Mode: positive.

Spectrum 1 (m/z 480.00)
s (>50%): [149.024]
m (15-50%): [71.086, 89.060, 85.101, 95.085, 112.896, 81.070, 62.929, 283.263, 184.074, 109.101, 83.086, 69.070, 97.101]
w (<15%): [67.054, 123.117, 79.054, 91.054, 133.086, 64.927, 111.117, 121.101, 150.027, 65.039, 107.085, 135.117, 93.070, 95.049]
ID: Fragments with one fitting formula: 135.117 C10H15+, 133.086 C6H13O3+, 123.117 C9H15+, 121.101 C9H13+, 111.117 C8H15+, 109.101 C8H13+, 107.085 C8H11+, 97.101 C7H13+, 95.085 C7H11+, 95.049 C6H7O+, 93.070 C7H9+, 91.054 C7H7+, 89.060 C4H9O2+, 85.101 C6H13+, 83.086 C6H11+, 81.070 C6H9+, 79.054 C6H7+, 71.086 C5H11+, 69.070 C5H9+, 67.054 C5H7+, 65.039 C5H5+. Possible markers: 89.060 (polyethylene glycol unit). Retention time: 27.9 min.

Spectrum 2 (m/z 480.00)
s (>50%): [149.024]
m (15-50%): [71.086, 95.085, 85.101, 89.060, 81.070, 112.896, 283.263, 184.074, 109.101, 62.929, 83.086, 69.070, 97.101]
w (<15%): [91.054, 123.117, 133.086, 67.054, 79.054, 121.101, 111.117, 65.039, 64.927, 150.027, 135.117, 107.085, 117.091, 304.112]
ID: Fragments with one fitting formula: 135.117 C10H15+, 133.086 C6H13O3+, 123.117 C9H15+, 121.101 C9H13+, 117.091 C6H13O2+, 111.117 C8H15+, 109.101 C8H13+, 107.085 C8H11+, 97.101 C7H13+, 95.085 C7H11+, 91.054 C7H7+, 89.060 C4H9O2+, 85.101 C6H13+, 83.086 C6H11+, 81.070 C6H9+, 79.054 C6H7+, 71.086 C5H11+, 69.070 C5H9+, 67.054 C5H7+, 65.039 C5H5+. Possible markers: 89.060 (polyethylene glycol unit). Retention time: 27.9 min.

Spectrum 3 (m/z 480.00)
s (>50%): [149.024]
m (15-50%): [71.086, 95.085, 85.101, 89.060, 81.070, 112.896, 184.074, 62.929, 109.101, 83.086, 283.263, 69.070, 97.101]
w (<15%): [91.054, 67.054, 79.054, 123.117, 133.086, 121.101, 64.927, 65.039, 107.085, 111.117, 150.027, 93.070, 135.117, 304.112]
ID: Fragments with one fitting formula: 135.117 C10H15+, 133.086 C6H13O3+, 123.117 C9H15+, 121.101 C9H13+, 111.117 C8H15+, 109.101 C8H13+, 107.085 C8H11+, 97.101 C7H13+, 95.085 C7H11+, 93.070 C7H9+, 91.054 C7H7+, 89.060 C4H9O2+, 85.101 C6H13+, 83.086 C6H11+, 81.070 C6H9+, 79.054 C6H7+, 71.086 C5H11+, 69.070 C5H9+, 67.054 C5H7+, 65.039 C5H5+. Possible markers: 89.060 (polyethylene glycol unit). Retention time: 27.9 min.

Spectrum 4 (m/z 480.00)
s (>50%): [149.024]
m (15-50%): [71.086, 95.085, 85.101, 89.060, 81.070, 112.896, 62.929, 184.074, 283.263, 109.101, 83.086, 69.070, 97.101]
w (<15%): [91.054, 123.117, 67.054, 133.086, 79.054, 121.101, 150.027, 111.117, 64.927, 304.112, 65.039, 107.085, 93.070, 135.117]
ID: Fragments with one fitting formula: 135.117 C10H15+, 133.086 C6H13O3+, 123.117 C9H15+, 121.101 C9H13+, 111.117 C8H15+, 109.101 C8H13+, 107.085 C8H11+, 97.101 C7H13+, 95.085 C7H11+, 93.070 C7H9+, 91.054 C7H7+, 89.060 C4H9O2+, 85.101 C6H13+, 83.086 C6H11+, 81.070 C6H9+, 79.054 C6H7+, 71.086 C5H11+, 69.070 C5H9+, 67.054 C5H7+, 65.039 C5H5+. Possible markers: 89.060 (polyethylene glycol unit). Retention time: 27.9 min.

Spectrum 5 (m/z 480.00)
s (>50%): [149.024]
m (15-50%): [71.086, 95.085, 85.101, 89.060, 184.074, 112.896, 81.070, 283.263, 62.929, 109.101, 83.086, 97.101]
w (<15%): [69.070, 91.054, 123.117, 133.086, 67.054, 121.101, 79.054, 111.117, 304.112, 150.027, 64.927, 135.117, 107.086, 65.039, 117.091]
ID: Fragments with one fitting formula: 135.117 C10H15+, 133.086 C6H13O3+, 123.117 C9H15+, 121.101 C9H13+, 117.091 C6H13O2+, 111.117 C8H15+, 109.101 C8H13+, 107.086 C8H11+, 97.101 C7H13+, 95.085 C7H11+, 91.054 C7H7+, 89.060 C4H9O2+, 85.101 C6H13+, 83.086 C6H11+, 81.070 C6H9+, 79.054 C6H7+, 71.086 C5H11+, 69.070 C5H9+, 67.054 C5H7+, 65.039 C5H5+. Possible markers: 89.060 (polyethylene glycol unit). Retention time: 27.9 min.

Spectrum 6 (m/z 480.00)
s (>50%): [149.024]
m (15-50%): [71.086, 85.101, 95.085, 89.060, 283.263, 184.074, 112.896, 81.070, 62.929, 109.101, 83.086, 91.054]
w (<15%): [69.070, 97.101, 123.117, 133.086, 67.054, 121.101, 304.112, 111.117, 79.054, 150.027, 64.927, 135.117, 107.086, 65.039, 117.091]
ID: Fragments with one fitting formula: 135.117 C10H15+, 133.086 C6H13O3+, 123.117 C9H15+, 121.101 C9H13+, 117.091 C6H13O2+, 111.117 C8H15+, 109.101 C8H13+, 107.086 C8H11+, 97.101 C7H13+, 95.085 C7H11+, 91.054 C7H7+, 89.060 C4H9O2+, 85.101 C6H13+, 83.086 C6H11+, 81.070 C6H9+, 79.054 C6H7+, 71.086 C5H11+, 69.070 C5H9+, 67.054 C5H7+, 65.039 C5H5+. Possible markers: 91.054 (benzyl or tropylium), 89.060 (polyethylene glycol unit). Retention time: 27.9 min.

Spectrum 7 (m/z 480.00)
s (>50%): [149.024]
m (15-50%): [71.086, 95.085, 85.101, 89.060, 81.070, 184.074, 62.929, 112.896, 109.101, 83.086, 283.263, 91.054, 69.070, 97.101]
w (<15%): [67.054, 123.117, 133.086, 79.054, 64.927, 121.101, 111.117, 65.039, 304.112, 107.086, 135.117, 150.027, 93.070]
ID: Fragments with one fitting formula: 135.117 C10H15+, 133.086 C6H13O3+, 123.117 C9H15+, 121.101 C9H13+, 111.117 C8H15+, 109.101 C8H13+, 107.086 C8H11+, 97.101 C7H13+, 95.085 C7H11+, 93.070 C7H9+, 91.054 C7H7+, 89.060 C4H9O2+, 85.101 C6H13+, 83.086 C6H11+, 81.070 C6H9+, 79.054 C6H7+, 71.086 C5H11+, 69.070 C5H9+, 67.054 C5H7+, 65.039 C5H5+. Possible markers: 91.054 (benzyl or tropylium), 89.060 (polyethylene glycol unit). Retention time: 28.0 min.

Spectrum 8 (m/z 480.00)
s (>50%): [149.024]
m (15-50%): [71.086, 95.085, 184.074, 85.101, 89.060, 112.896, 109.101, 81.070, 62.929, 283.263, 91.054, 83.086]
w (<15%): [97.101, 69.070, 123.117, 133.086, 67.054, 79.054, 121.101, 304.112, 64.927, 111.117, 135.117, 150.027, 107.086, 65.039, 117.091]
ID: Fragments with one fitting formula: 135.117 C10H15+, 133.086 C6H13O3+, 123.117 C9H15+, 121.101 C9H13+, 117.091 C6H13O2+, 111.117 C8H15+, 109.101 C8H13+, 107.086 C8H11+, 97.101 C7H13+, 95.085 C7H11+, 91.054 C7H7+, 89.060 C4H9O2+, 85.101 C6H13+, 83.086 C6H11+, 81.070 C6H9+, 79.054 C6H7+, 71.086 C5H11+, 69.070 C5H9+, 67.054 C5H7+, 65.039 C5H5+. Possible markers: 91.054 (benzyl or tropylium), 89.060 (polyethylene glycol unit). Retention time: 28.0 min.

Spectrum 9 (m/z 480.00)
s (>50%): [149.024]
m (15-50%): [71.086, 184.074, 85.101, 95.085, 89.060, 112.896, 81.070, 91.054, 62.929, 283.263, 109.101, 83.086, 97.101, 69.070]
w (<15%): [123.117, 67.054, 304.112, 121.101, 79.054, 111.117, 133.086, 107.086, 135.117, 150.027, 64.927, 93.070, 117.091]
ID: Fragments with one fitting formula: 135.117 C10H15+, 133.086 C6H13O3+, 123.117 C9H15+, 121.101 C9H13+, 117.091 C6H13O2+, 111.117 C8H15+, 109.101 C8H13+, 107.086 C8H11+, 97.101 C7H13+, 95.085 C7H11+, 93.070 C7H9+, 91.054 C7H7+, 89.060 C4H9O2+, 85.101 C6H13+, 83.086 C6H11+, 81.070 C6H9+, 79.054 C6H7+, 71.086 C5H11+, 69.070 C5H9+, 67.054 C5H7+. Possible markers: 91.054 (benzyl or tropylium), 89.060 (polyethylene glycol unit). Retention time: 28.0 min.

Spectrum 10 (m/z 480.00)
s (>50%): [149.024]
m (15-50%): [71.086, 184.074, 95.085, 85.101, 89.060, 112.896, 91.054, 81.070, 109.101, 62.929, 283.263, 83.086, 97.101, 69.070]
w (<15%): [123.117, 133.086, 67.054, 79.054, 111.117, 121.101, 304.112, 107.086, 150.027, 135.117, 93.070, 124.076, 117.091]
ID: Fragments with one fitting formula: 135.117 C10H15+, 133.086 C6H13O3+, 124.076 C7H10NO+, 123.117 C9H15+, 121.101 C9H13+, 117.091 C6H13O2+, 111.117 C8H15+, 109.101 C8H13+, 107.086 C8H11+, 97.101 C7H13+, 95.085 C7H11+, 93.070 C7H9+, 91.054 C7H7+, 89.060 C4H9O2+, 85.101 C6H13+, 83.086 C6H11+, 81.070 C6H9+, 79.054 C6H7+, 71.086 C5H11+, 69.070 C5H9+, 67.054 C5H7+. Possible markers: 91.054 (benzyl or tropylium), 89.060 (polyethylene glycol unit). Retention time: 28.0 min.

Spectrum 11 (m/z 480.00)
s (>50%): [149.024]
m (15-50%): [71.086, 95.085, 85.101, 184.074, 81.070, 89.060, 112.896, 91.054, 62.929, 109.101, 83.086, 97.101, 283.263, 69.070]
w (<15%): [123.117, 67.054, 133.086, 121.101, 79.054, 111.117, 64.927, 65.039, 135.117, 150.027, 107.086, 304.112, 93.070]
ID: Fragments with one fitting formula: 135.117 C10H15+, 133.086 C6H13O3+, 123.117 C9H15+, 121.101 C9H13+, 111.117 C8H15+, 109.101 C8H13+, 107.086 C8H11+, 97.101 C7H13+, 95.085 C7H11+, 93.070 C7H9+, 91.054 C7H7+, 89.060 C4H9O2+, 85.101 C6H13+, 83.086 C6H11+, 81.070 C6H9+, 79.054 C6H7+, 71.086 C5H11+, 69.070 C5H9+, 67.054 C5H7+, 65.039 C5H5+. Possible markers: 91.054 (benzyl or tropylium), 89.060 (polyethylene glycol unit). Retention time: 28.0 min.

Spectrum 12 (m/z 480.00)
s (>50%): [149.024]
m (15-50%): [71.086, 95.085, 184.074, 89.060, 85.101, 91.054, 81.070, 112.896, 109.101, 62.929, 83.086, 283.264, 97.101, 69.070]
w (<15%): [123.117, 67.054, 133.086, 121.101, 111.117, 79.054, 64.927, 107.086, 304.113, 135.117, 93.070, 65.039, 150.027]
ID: Fragments with one fitting formula: 135.117 C10H15+, 133.086 C6H13O3+, 123.117 C9H15+, 121.101 C9H13+, 111.117 C8H15+, 109.101 C8H13+, 107.086 C8H11+, 97.101 C7H13+, 95.085 C7H11+, 93.070 C7H9+, 91.054 C7H7+, 89.060 C4H9O2+, 85.101 C6H13+, 83.086 C6H11+, 81.070 C6H9+, 79.054 C6H7+, 71.086 C5H11+, 69.070 C5H9+, 67.054 C5H7+, 65.039 C5H5+. Possible markers: 91.054 (benzyl or tropylium), 89.060 (polyethylene glycol unit). Retention time: 28.0 min.

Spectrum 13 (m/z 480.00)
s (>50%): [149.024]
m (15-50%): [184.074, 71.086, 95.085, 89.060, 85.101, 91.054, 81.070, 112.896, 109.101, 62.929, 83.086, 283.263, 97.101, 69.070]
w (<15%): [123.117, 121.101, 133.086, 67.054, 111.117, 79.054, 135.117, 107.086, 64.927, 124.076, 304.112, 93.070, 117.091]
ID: Fragments with one fitting formula: 135.117 C10H15+, 133.086 C6H13O3+, 124.076 C7H10NO+, 123.117 C9H15+, 121.101 C9H13+, 117.091 C6H13O2+, 111.117 C8H15+, 109.101 C8H13+, 107.086 C8H11+, 97.101 C7H13+, 95.085 C7H11+, 93.070 C7H9+, 91.054 C7H7+, 89.060 C4H9O2+, 85.101 C6H13+, 83.086 C6H11+, 81.070 C6H9+, 79.054 C6H7+, 71.086 C5H11+, 69.070 C5H9+, 67.054 C5H7+. Possible markers: 91.054 (benzyl or tropylium), 89.060 (polyethylene glycol unit). Retention time: 28.0 min.

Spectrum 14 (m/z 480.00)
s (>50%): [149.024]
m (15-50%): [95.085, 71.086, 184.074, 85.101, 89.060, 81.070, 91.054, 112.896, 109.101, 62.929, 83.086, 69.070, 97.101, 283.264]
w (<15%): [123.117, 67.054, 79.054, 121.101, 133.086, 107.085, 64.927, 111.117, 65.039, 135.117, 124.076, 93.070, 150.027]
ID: Fragments with one fitting formula: 135.117 C10H15+, 133.086 C6H13O3+, 124.076 C7H10NO+, 123.117 C9H15+, 121.101 C9H13+, 111.117 C8H15+, 109.101 C8H13+, 107.085 C8H11+, 97.101 C7H13+, 95.085 C7H11+, 93.070 C7H9+, 91.054 C7H7+, 89.060 C4H9O2+, 85.101 C6H13+, 83.086 C6H11+, 81.070 C6H9+, 79.054 C6H7+, 71.086 C5H11+, 69.070 C5H9+, 67.054 C5H7+, 65.039 C5H5+. Possible markers: 91.054 (benzyl or tropylium), 89.060 (polyethylene glycol unit). Retention time: 28.0 min.

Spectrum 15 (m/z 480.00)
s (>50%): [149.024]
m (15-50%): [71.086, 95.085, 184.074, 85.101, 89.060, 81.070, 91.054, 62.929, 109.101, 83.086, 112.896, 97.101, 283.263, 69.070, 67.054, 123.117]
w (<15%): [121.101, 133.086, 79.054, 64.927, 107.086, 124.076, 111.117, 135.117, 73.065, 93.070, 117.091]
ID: Fragments with one fitting formula: 135.117 C10H15+, 133.086 C6H13O3+, 124.076 C7H10NO+, 123.117 C9H15+, 121.101 C9H13+, 117.091 C6H13O2+, 111.117 C8H15+, 109.101 C8H13+, 107.086 C8H11+, 97.101 C7H13+, 95.085 C7H11+, 93.070 C7H9+, 91.054 C7H7+, 89.060 C4H9O2+, 85.101 C6H13+, 83.086 C6H11+, 81.070 C6H9+, 79.054 C6H7+, 73.065 C4H9O+, 71.086 C5H11+, 69.070 C5H9+, 67.054 C5H7+. Possible markers: 91.054 (benzyl or tropylium), 89.060 (polyethylene glycol unit). Retention time: 28.0 min.

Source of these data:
Species named by the depositors: Water
Method: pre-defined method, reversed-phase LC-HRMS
Material: river water passive sampler extract
MassIVE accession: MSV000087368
